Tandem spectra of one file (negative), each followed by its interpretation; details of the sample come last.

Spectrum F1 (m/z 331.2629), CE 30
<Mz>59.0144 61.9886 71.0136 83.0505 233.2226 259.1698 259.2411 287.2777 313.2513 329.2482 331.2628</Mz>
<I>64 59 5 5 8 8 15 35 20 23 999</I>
Ion formula C22H35O2-; adduct and structure open. RT 0.8 min.

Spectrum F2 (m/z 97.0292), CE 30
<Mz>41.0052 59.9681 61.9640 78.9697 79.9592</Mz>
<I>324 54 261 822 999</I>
Ion formula C5H5O2-; adduct and structure open. A better scan would help confirm this. Some main peaks are unassigned, so the spectrum may be mixed. RT 0.7 min.

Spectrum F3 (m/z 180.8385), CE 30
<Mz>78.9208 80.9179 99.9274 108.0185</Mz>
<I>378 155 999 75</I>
Reads as inorganic or metal-containing ion. RT 0.8 min.

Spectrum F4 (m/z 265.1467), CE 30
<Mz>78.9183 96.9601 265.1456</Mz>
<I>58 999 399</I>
Likely formula C12H26O4S ([M-H]-, ion C12H25O4S-). RT 0.8 min.
Chance of each structure for C12H26O4S [M-H]-: dodecan-6-yl hydrogen sulfate, CCCCCCC(CCCCC)OS(=O)(=O)O: 0.15; dodecan-5-yl hydrogen sulfate, CCCCCCCC(CCCC)OS(=O)(=O)O: 0.06; Dodecyl sulfate, CCCCCCCCCCCCOS(=O)(=O)O: 0.05; 7-methylundecyl hydrogen sulfate, CCCCC(C)CCCCCCOS(=O)(=O)O: 0.04; 2-methylundecyl hydrogen sulfate, CCCCCCCCCC(C)COS(=O)(=O)O: 0.04; none of these: 0.66
Fragment ions: 96.9601: HO4S- (C12H24 lost); 265.1456: C12H25O4S- precursor

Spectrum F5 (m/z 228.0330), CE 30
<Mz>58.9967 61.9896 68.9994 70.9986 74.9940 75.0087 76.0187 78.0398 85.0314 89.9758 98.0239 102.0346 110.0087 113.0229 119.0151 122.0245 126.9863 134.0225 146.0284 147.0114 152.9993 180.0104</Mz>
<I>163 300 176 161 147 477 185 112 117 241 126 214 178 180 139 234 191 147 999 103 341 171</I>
Ion formula C9H10NO4S-; adduct and structure open. A better scan would help confirm this. The spectrum may be mixed. RT 0.7 min.
Fragment ions: 58.9967: C2H3S- (C7H7NO4 lost); 68.9994: C3HO2- (C6H9NO2S lost); 75.0087: C2H3O3- (C7H7NOS lost); 98.0239: C4H4NO2- (C5H6O2S lost); 102.0346: C7H4N- (C2H6O4S lost); 113.0229: C5H5O3- (C4H5NOS lost); 122.0245: C6H4NO2- (C3H6O2S lost); 126.9863: C5H3O2S- (C4H7NO2 lost); 146.0284: C5H8NO2S- (C4H2O2 lost); 147.0114: C5H7O3S- (C4H3NO lost); 180.0104: C8H6NO2S- (CH4O2 lost)

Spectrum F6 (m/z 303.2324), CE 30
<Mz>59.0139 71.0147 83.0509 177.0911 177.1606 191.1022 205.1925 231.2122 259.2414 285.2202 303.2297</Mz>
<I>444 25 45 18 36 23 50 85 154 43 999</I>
Tentatively the lipid FA 20:4 (C20H32O2, [M-H]-). RT 0.8 min.
Fragment ions: 59.0139: C2H3O2-; 71.0147: C3H3O2-; 83.0509: C5H7O-; 177.0911: C11H13O2- (C9H18 lost); 231.2122: C17H27- (C3H4O2 lost); 259.2414: C19H31- (CO2 lost); 285.2202: C20H29O- (H2O lost); 303.2297: C20H31O2- precursor

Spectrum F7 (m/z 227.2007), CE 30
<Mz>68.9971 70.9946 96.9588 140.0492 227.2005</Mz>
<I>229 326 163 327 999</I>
Best ion formula, uncertain: C14H27O2-. RT 0.7 min.

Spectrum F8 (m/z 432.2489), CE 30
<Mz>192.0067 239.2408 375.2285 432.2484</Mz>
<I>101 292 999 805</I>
Likely formula C21H40NO6P ([M-H]-, ion C21H39NO6P-). RT 0.7 min.
Chance of each structure for C21H40NO6P [M-H]-: CCCCCCCCCCCCCCC=COCC(O)COP(=O)(O)OCC#N (in silico): 0.14; none of these: 0.86
Fragment ions: 192.0067: C5H7NO5P-; 375.2285: C19H36O5P- (C2H3NO lost); 432.2484: C21H39NO6P- precursor

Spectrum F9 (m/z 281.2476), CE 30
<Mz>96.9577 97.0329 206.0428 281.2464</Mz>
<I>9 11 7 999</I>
Best ion formula, uncertain: C18H33O2-. RT 0.7 min.

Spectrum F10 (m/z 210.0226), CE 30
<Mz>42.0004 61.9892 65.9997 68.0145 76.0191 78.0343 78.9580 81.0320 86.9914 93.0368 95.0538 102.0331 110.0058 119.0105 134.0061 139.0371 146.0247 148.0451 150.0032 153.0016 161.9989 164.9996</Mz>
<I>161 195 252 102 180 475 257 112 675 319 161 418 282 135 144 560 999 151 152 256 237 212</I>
Best ion formula, uncertain: C9H8NO3S-. RT 0.7 min.
Fragment ions: 65.9997: C3NO- (C6H8O2S lost); 68.0145: C3H2NO- (C6H6O2S lost); 78.0343: C5H4N- (C4H4O3S lost); 86.9914: C3H3OS- (C6H5NO2 lost); 110.0058: C5H4NS- (C4H4O3 lost); 134.0061: C7H4NS- (C2H4O3 lost); 150.0032: C7H4NOS- (C2H4O2 lost); 153.0016: C7H5O2S- (C2H3NO lost)

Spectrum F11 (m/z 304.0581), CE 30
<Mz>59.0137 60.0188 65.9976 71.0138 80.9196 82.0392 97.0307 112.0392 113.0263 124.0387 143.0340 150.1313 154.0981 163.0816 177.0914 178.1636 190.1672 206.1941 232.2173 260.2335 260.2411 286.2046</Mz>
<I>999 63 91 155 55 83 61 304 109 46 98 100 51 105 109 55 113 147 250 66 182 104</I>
Small ions: 97.0307 C5H5O2-, 71.0138 C3H3O2-, 59.0137 C2H3O2-. Ranked ion formulas (unconfirmed): C12H15ClNO6-, score 0.21. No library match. The spectrum may be mixed. RT 0.8 min.

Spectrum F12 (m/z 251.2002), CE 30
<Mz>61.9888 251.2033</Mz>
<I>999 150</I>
Best ion formula, uncertain: C16H27O2-. A better scan would help confirm this. Some main peaks are unassigned, so the spectrum may be mixed. RT 0.8 min.

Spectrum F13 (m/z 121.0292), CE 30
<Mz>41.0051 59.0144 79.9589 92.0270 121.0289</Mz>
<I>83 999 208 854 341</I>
Likely formula C7H6O2 ([M-H]-, ion C7H5O2-). RT 0.8 min.

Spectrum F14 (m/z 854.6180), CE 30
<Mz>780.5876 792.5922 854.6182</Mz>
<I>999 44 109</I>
Best ion formula, uncertain: C48H89NO9P-. RT 0.8 min.
Fragment ions: 780.5876: C45H83NO7P- (C3H6O2 lost); 854.6182: C48H89NO9P- precursor

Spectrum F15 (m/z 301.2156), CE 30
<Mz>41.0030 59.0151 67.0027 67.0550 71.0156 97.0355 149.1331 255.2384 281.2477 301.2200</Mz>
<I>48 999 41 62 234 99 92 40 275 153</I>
Likely formula C20H30O2 ([M-H]-, ion C20H29O2-). A better scan would help confirm this. RT 0.7 min.
Fragment ions: 41.0030: C2HO-; 59.0151: C2H3O2-; 67.0550: C5H7-; 149.1331: C11H17- (C9H12O2 lost); 301.2200: C20H29O2- precursor

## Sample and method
Study organism: Galaxea fascicularis, Clavularia inflata
MS platform: ABI Sciex 6600 TripleTOF
Method: HILIC, negative mode
Time: 72 h
Material: whole coral holobiont
Treatment: heat stress (33 °C)
Sample: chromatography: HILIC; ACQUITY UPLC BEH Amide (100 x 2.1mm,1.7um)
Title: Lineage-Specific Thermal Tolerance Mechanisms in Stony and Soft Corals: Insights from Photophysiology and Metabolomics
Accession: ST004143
